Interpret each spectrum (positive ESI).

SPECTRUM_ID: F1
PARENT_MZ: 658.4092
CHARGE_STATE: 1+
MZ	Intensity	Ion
191.159	6
285.191	43
285.801	3
341.287	5
417.372	1
435.250	2
527.200	2
528.524	12
529.381	100	C40H49+
530.342	1
585.393	3
640.639	2
Call: Likely formula C41H52O6 ([M+NH4]+, ion C41H56NO6+). Class: Benzene and substituted derivatives. This scan alone may not settle the call. tR 1770 s.
Chance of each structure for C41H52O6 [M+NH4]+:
  CC(C)(C)c1ccc(OCC(O)COc2ccc(C(C)(C)c3ccc(OCC(O)COc4ccc(C(C)(C)C)cc4)cc3)cc2)cc1 (in silico) (0.18)
  other (0.82)

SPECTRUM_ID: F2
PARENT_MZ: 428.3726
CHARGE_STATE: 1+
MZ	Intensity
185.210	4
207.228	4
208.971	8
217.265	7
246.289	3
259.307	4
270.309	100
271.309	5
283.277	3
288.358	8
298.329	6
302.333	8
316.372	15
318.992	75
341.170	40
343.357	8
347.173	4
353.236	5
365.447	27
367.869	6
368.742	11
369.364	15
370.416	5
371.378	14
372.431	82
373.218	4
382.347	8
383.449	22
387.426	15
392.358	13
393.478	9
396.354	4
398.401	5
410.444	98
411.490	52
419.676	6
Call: Tentative composition C25H50NO4+. Some main peaks are unassigned, so the spectrum may be mixed. tR 1774 s.

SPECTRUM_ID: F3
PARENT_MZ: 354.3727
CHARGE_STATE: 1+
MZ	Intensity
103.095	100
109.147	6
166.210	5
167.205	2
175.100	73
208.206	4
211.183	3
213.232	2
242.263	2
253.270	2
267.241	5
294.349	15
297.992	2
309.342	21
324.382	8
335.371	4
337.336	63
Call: Tentative composition C23H48NO+. This scan alone may not settle the call. tR 1776 s.

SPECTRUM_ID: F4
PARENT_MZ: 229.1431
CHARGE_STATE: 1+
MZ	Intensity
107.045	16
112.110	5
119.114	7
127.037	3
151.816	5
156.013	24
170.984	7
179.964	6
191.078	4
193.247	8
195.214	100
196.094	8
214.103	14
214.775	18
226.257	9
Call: Tentative composition C12H21O4+. This scan alone may not settle the call. Some main peaks are unassigned, so the spectrum may be mixed. tR 1778 s.

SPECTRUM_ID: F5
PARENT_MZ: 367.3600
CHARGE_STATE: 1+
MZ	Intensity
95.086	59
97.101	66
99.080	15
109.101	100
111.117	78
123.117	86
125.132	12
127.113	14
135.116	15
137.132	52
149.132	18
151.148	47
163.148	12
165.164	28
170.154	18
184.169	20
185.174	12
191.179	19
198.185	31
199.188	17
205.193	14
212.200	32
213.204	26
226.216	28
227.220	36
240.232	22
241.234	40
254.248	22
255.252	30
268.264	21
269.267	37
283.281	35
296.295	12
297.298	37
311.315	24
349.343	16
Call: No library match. Formula: undetermined. Fragments with one fitting formula: 165.164 C12H21+, 163.148 C12H19+, 151.148 C11H19+, 149.132 C11H17+, 137.132 C10H17+, 135.116 C10H15+, 127.113 C8H15O+, 125.132 C9H17+, 123.117 C9H15+, 111.117 C8H15+, 109.101 C8H13+, 97.101 C7H13+, 95.086 C7H11+. tR 1780 s.

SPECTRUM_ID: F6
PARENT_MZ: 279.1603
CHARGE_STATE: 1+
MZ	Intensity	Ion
95.086	2
109.101	2
121.101	2
123.117	1
124.112	1
149.023	100	C8H5O3+
164.143	1
207.185	1
236.214	1
Call: Tentatively Dibutyl phthalate, CCCCOC(=O)c1ccccc1C(=O)OCCCC or a related isomer (C16H22O4, [M+H]+). Class: Benzene and substituted derivatives. tR 1784 s.
Chance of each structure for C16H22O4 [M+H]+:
  Dibutyl phthalate, CCCCOC(=O)c1ccccc1C(=O)OCCCC (0.52)
  Diisobutyl phthalate, CC(C)COC(=O)c1ccccc1C(=O)OCC(C)C (0.07)
  MEHP, CCCCC(CC)COC(=O)c1ccccc1C(=O)O (0.05)
  other (0.36)

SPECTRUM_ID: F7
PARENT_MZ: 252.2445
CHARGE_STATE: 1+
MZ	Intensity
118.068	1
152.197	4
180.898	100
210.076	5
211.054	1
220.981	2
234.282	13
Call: The ion is C15H30N3+. This scan alone may not settle the call. Some main peaks are unassigned, so the spectrum may be mixed. tR 1786 s.

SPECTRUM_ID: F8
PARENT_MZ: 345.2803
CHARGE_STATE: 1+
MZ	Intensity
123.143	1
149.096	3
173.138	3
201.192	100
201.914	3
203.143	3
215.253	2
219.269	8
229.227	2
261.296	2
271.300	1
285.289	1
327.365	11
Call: Tentative composition C23H37O2+. This scan alone may not settle the call. tR 1788 s.

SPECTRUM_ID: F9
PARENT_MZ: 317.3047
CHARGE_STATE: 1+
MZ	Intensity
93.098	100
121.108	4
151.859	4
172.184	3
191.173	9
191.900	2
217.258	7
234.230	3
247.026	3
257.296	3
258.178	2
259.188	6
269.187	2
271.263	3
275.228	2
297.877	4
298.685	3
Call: Tentative composition C19H41O3+. This scan alone may not settle the call. Some main peaks are unassigned, so the spectrum may be mixed. tR 1792 s.

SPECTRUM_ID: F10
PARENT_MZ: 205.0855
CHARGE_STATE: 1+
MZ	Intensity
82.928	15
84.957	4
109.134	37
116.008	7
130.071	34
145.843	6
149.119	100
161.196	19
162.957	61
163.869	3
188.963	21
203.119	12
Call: The ion is C12H13O3+. This scan alone may not settle the call. Some main peaks are unassigned, so the spectrum may be mixed. tR 1793 s.

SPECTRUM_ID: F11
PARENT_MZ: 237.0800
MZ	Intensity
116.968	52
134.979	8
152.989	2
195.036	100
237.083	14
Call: Reads as calcium adduct ion (CaC8H21O3S+). tR 1793 s.

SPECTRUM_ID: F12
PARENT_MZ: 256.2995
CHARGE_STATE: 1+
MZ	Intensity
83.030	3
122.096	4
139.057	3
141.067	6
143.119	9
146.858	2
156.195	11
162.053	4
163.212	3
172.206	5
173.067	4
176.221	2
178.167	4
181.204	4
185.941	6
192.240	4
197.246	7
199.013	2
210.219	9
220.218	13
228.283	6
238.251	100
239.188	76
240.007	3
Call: The ion is C17H38N+. This scan alone may not settle the call. Some main peaks are unassigned, so the spectrum may be mixed. tR 1795 s.

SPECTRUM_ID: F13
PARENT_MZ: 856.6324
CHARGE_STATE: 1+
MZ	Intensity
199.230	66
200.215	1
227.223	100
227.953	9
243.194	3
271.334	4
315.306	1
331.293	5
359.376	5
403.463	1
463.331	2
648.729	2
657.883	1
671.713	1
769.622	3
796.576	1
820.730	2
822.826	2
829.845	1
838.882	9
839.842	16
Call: Tentative composition C44H90NO14+. This scan alone may not settle the call. tR 1799 s.

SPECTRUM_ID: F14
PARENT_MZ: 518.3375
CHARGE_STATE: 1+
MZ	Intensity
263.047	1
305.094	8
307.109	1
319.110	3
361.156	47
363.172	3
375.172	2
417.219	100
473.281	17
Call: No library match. Candidate ion formulas, none certain: C30H49NO4P+, score 0.27. Neutral losses: C2H7N to 473.281. tR 1806 s.

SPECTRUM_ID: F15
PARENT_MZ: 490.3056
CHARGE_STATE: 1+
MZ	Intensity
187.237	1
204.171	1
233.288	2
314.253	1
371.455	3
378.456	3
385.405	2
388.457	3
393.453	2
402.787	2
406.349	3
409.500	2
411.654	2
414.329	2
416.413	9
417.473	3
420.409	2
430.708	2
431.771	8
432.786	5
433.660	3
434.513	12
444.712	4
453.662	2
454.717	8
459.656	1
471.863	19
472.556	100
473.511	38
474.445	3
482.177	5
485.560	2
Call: Tentative composition C28H45NO4P+. Another ion of the same compound would help confirm this. Some main peaks are unassigned, so the spectrum may be mixed. tR 1809 s.

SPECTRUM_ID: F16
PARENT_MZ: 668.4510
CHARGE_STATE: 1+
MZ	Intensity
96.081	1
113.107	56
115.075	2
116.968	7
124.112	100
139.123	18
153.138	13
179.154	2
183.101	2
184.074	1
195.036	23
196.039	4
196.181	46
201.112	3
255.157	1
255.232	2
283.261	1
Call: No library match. Formula: undetermined. Fragments with one fitting formula: 153.138 C9H17N2+, 139.123 C8H15N2+, 124.112 C8H14N+, 113.107 C6H13N2+. tR 1812 s.

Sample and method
Organism: Homo sapiens
MS platform: LTQ Orbitrap Velos
Material: primary human airway epithelial cells
Method: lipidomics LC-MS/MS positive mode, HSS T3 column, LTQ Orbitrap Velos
Treatment: mock infection
Time: 0 h
Study: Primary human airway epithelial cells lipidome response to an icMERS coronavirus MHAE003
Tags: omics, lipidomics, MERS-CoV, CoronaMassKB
